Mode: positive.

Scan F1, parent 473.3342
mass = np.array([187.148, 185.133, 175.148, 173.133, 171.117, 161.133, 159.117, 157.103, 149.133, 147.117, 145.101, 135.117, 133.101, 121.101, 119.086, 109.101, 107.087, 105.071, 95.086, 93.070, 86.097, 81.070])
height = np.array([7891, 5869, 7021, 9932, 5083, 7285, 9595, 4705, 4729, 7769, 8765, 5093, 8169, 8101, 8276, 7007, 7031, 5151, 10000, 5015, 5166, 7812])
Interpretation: Ranked ion formulas (unconfirmed): C29H43F2N2O+ (score 0.85, explains 100%); C28H45N2O4+ (score 0.11, explains 100%). If right, neutral C29H42F2N2O, [M+H]+. If C29H43F2N2O+: fragment formulas: 157.103 C9H14FO+, 109.101 C8H13+, 95.086 C7H11+, 86.097 C5H12N+, 81.070 C6H9+. Retention 3.8 min.

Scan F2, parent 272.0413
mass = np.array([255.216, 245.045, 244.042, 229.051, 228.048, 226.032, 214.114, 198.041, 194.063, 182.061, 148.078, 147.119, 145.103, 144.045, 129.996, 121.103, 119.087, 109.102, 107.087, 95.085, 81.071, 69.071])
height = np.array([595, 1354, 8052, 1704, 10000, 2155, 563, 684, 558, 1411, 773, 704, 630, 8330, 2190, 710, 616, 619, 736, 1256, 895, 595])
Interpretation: Low-mass fragments fit 95.085 C7H11+, 69.071 C5H9+. Retention 3.8 min.

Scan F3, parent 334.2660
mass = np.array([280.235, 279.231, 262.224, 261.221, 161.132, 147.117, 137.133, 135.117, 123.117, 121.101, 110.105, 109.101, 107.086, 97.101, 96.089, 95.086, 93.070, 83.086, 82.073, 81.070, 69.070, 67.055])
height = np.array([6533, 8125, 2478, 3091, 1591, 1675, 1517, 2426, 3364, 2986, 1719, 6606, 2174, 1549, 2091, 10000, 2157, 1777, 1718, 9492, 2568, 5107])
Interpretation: Losses from the precursor: 3 H2O to 280.235. Low-mass fragments fit 123.117 C9H15+, 109.101 C8H13+, 107.086 C8H11+, 97.101 C7H13+, 95.086 C7H11+, 93.070 C7H9+, 83.086 C6H11+, 81.070 C6H9+, 69.070 C5H9+, 67.055 C5H7+. Retention 3.8 min.

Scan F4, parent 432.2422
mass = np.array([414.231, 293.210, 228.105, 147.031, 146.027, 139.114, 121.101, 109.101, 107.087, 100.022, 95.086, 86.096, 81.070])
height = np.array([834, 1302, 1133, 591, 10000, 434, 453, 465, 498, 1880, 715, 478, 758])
annotation = ["C21H36NO5S+ loss of H2O", "C18H29O3+", "C11H18NO2S+", "", "C5H8NO2S+", "", "", "C8H13+", "C8H11+", "C4H6NS+", "C7H11+", "C5H12N+", "C6H9+"]
Interpretation: Likely formula C21H37NO6S ([M+H]+, ion C21H38NO6S+). A better scan would help confirm this. Retention 3.8 min.

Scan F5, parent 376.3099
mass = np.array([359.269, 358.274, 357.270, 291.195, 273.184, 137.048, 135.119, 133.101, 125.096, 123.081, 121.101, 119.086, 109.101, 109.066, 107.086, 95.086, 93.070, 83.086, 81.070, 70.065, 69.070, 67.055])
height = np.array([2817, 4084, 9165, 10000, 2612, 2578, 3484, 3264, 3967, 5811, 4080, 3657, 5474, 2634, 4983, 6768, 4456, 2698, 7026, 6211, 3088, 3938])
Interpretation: Low-mass fragments fit 133.101 C10H13+, 119.086 C9H11+, 109.101 C8H13+, 109.066 C7H9O+, 107.086 C8H11+, 95.086 C7H11+, 93.070 C7H9+, 83.086 C6H11+, 81.070 C6H9+, 70.065 C4H8N+, 69.070 C5H9+, 67.055 C5H7+. Retention 3.9 min.

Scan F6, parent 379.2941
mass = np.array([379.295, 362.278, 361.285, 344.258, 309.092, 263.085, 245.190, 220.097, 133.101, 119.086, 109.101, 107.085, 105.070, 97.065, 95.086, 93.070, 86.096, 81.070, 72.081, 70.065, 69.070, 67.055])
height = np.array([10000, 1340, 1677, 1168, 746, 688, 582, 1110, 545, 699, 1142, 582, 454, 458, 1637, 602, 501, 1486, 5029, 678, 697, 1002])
annotation = ["C22H39N2O3+ (precursor)", "", "C22H37N2O2+ loss of H2O", "C22H34NO2+ loss of H2O + NH3", "", "", "C17H25O+", "", "C10H13+", "C9H11+", "C8H13+", "C8H11+", "C8H9+", "C6H9O+", "C7H11+", "C7H9+", "C5H12N+", "C6H9+", "C4H10N+", "C4H8N+", "C5H9+", "C5H7+"]
Interpretation: Likely formula C22H38N2O3 ([M+H]+, ion C22H39N2O3+). Retention 3.9 min.

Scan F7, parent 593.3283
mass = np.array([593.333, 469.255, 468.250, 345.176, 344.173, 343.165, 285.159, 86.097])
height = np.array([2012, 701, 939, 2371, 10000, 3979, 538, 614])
annotation = ["C33H45N4O6+ (precursor)", "C28H37O6+", "", "", "", "C19H23N2O4+", "C17H21N2O2+", "C5H12N+"]
Interpretation: Likely formula C33H44N4O6 ([M+H]+, ion C33H45N4O6+). Retention 4.0 min.
Chance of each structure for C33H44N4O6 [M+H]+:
CCC1=C(C)C(Cc2[nH]c(C=C3N=C(CC4NC(=O)C(C)C4CC)C(C)=C3CCC(=O)O)c(CCC(=O)O)c2C)NC1=O (in silico) 0.16
other 0.84

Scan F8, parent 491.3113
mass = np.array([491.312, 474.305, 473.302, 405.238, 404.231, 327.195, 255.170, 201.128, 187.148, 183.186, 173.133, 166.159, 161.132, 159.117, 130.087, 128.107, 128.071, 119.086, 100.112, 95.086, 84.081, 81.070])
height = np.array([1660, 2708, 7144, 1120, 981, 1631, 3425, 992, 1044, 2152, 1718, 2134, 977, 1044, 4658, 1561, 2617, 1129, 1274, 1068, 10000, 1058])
annotation = ["C27H43N2O6+ (precursor)", "", "C27H41N2O5+ loss of H2O", "C22H33N2O5+ loss of C5H10O", "", "C21H27O3+", "C13H23N2O3+", "C14H17O+", "C14H19+", "C11H23N2+", "C13H17+", "C11H20N+", "C12H17+", "C12H15+", "C6H12NO2+", "C7H14NO+", "C6H10NO2+", "C9H11+", "C6H14N+", "C7H11+", "C5H10N+", "C6H9+"]
Interpretation: Best ion formula, uncertain: C27H43N2O6+. Retention 4.0 min.

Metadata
Sample origin: Mus musculus
MS platform: Q-Exactive
Preparation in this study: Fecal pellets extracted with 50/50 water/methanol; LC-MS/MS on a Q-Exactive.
Setting: In chamber
Time: collection 1
Latitude and longitude as deposited: 32.84 N, 117.26 W
Material: feces
Genotype: LDLR knockout
Dose: 6 weeks
Treatment: intermittent hypoxia (IHH)
Medium: high-fat diet
Extract: 50/50 water/methanol
Cage: 5
Title: Mouse Fecal Metabolites
Tags: Mouse, Fecal, Feces
